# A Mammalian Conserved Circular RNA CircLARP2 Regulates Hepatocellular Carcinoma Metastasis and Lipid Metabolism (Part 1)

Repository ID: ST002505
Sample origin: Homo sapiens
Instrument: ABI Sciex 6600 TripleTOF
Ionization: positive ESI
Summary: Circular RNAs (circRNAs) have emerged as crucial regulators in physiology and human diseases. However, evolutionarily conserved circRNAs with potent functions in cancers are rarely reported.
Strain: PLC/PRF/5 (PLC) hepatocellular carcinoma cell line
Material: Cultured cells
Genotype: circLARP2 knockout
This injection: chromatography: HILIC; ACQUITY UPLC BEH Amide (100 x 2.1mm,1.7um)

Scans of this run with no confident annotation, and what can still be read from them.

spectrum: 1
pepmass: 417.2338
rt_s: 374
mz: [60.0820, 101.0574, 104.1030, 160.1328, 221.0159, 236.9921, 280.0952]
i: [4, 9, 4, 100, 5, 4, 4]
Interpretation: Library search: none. Formula candidates: C18H33N4O7+ (score 0.10, explains 61%).

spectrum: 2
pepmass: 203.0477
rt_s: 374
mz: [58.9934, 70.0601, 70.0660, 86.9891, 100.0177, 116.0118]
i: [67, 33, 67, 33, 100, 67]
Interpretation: Composition C7H11N2O3S+; not identified further. Class: Carboxylic acids and derivatives. A better scan would help confirm this. Estimated probability 0.96.
Chance of each structure for C7H10N2O3S [M+H]+: CC1=NC(C(=O)NCC(=O)O)CS1 (in silico): 0.17 | none of these: 0.83
Peak assignments: 86.9891 C3H3OS+ | 70.0660 C4H8N+

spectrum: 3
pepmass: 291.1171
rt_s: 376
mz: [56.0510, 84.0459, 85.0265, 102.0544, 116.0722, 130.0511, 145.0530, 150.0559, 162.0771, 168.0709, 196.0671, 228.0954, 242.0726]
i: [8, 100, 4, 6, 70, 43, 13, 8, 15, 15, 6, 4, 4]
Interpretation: Composition C11H19N2O7+; not identified further. A better scan would help confirm this.

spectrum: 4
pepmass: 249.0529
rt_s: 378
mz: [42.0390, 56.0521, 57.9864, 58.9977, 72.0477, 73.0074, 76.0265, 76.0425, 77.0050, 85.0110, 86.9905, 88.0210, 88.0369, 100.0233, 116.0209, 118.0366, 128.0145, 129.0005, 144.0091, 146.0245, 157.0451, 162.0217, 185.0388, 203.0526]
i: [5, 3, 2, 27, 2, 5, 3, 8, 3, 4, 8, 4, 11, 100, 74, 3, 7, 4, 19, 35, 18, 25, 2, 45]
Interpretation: C8H13N2O5S+; most likely C8H12N2O5S as [M+H]+. No structure assigned. Much of the strong signal is not assigned to this ion.

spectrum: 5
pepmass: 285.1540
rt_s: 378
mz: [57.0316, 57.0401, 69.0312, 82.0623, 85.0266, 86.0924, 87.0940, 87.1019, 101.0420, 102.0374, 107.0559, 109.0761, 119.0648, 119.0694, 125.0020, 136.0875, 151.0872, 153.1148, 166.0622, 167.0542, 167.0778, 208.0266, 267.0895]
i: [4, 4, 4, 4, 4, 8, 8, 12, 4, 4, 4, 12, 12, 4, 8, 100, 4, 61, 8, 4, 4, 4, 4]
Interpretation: Best ion formula, uncertain: C12H21N4O4+. This ion alone may not settle the call. Estimated probability 0.64.
Peak assignments: 151.0872 C8H11N2O+ | 136.0875 C7H10N3+ | 119.0694 C5H11O3+ | 109.0761 C6H9N2+

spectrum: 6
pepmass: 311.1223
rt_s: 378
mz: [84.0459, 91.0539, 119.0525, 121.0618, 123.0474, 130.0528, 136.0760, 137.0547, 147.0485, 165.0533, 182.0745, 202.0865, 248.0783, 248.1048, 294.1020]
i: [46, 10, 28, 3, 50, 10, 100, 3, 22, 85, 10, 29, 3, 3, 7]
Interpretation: Likely Glutamyltyrosine, NC(CCC(=O)NC(Cc1ccc(O)cc1)C(=O)O)C(=O)O (C14H18N2O6, [M+H]+). Class: Carboxylic acids and derivatives. Estimated probability 0.87.
Chance of each structure for C14H18N2O6 [M+H]+: Glutamyltyrosine, NC(CCC(=O)NC(Cc1ccc(O)cc1)C(=O)O)C(=O)O: 0.87 | none of these: 0.13
Peak assignments: 202.0865 C12H12NO2+ | 165.0533 C9H9O3+ from *C(Cc1ccc(O)cc1)C(=O)O | 136.0760 C8H10NO+ tyrosine immonium | 91.0539 C7H7+ benzyl/tropylium

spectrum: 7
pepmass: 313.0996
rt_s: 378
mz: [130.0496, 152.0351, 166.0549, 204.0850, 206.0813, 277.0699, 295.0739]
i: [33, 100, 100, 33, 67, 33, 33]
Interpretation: Composition C11H18N2NaO7+; not identified further. This ion alone may not settle the call.

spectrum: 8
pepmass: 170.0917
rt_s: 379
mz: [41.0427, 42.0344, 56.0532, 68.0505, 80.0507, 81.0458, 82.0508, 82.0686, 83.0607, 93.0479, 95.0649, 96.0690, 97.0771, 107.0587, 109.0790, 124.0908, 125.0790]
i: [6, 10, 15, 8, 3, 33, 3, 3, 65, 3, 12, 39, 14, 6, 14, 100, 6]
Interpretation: C7H12N3O2+; most likely C7H11N3O2 as [M+H]+. No structure assigned. Class: Carboxylic acids and derivatives. A better scan would help confirm this. Estimated probability 0.89.
Chance of each structure for C7H11N3O2 [M+H]+: 3-methylhistidine, Cn1cncc1CC(N)C(=O)O: 0.08 | 1-Methyl-L-histidine, Cn1cnc(CC(N)C(=O)O)c1: 0.07 | N-Methylhistidine, CNC(Cc1cnc[nH]1)C(=O)O: 0.04 | none of these: 0.81
Peak assignments: 97.0771 C5H9N2+ (loss of C2H3NO2) | 83.0607 C4H7N2+ (loss of C3H5NO2) | 81.0458 C4H5N2+ (loss of C3H7NO2) | 68.0505 C4H6N+ | 42.0344 C2H4N+

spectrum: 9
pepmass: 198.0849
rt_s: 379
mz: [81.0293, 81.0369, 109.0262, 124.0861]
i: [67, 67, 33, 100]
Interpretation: Likely Citrulline, NC(=O)NCCCC(N)C(=O)O (C6H13N3O3, [M+Na]+). Class: Carboxylic acids and derivatives. This ion alone may not settle the call. Estimated probability 0.81.
Peak assignments: 124.0861 C6H10N3+ (loss of H3NaO3) | 109.0262 C4H6NaO2+ (loss of C2H7N3O)

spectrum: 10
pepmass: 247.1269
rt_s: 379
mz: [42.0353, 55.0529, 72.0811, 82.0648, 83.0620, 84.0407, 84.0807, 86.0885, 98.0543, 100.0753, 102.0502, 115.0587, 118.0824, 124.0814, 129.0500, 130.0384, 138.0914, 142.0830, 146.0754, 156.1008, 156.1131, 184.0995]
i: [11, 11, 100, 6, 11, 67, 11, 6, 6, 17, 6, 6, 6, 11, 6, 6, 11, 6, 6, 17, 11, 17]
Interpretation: Tentatively Val-Glu, CC(C)C(N)C(=O)NC(CCC(=O)O)C(=O)O or a related isomer (C10H18N2O5, [M+H]+). Class: Carboxylic acids and derivatives. Estimated probability 0.63.
Chance of each structure for C10H18N2O5 [M+H]+: Val-Glu, CC(C)C(N)C(=O)NC(CCC(=O)O)C(=O)O: 0.18 | gamma-glutamylvaline, CC(C)C(NC(=O)CCC(N)C(=O)O)C(=O)O: 0.08 | none of these: 0.74
Peak assignments: 156.1008 C8H14NO2+ (loss of C2H5NO3) | 138.0914 C8H12NO+ | 100.0753 C5H10NO+ | 84.0807 C5H10N+ | 82.0648 C5H8N+ | 72.0811 C4H10N+ | 55.0529 C4H7+

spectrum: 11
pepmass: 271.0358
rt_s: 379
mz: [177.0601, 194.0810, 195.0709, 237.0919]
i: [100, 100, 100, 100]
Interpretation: Composition C8H12N2NaO5S+; not identified further. This ion alone may not settle the call. Much of the strong signal is not assigned to this ion.

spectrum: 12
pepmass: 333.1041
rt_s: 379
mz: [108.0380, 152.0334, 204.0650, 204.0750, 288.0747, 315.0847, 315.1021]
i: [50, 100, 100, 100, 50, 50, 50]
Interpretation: Likely Glutamyltyrosine, NC(CCC(=O)NC(Cc1ccc(O)cc1)C(=O)O)C(=O)O (C14H18N2O6, [M+Na]+). This ion alone may not settle the call. Estimated probability 0.83.
Peak assignments: 204.0650 C11H10NO3+ | 152.0334 C7H6NO3+

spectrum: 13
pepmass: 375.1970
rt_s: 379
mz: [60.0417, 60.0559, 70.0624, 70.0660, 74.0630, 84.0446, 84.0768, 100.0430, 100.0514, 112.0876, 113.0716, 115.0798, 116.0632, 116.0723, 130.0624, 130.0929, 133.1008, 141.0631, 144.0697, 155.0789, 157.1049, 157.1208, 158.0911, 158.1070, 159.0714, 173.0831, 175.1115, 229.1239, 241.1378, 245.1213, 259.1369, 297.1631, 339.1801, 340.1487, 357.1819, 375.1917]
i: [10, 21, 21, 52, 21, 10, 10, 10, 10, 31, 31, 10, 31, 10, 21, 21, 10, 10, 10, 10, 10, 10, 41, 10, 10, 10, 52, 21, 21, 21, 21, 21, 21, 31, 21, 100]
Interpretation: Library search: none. Formula: undetermined. Small ions: 113.0716 C5H9N2O+, 84.0446 C4H6NO+, 70.0660 C4H8N+.

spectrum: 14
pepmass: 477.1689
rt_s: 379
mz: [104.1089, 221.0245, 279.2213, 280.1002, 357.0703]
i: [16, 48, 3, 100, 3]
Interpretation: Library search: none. Formula candidates: C19H29N2O12+ (score 0.08, explains 83%).

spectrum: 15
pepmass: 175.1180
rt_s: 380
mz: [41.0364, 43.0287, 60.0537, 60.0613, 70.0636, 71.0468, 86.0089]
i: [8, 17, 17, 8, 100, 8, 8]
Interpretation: Tentatively Arginine, NC(N)=NCCCC(N)C(=O)O or a related isomer (C6H14N4O2, [M+H]+). Class: Carboxylic acids and derivatives. Estimated probability 0.53.
Chance of each structure for C6H14N4O2 [M+H]+: Arginine, NC(N)=NCCCC(N)C(=O)O: 0.43 | none of these: 0.57
Peak assignments: 70.0636 C4H8N+
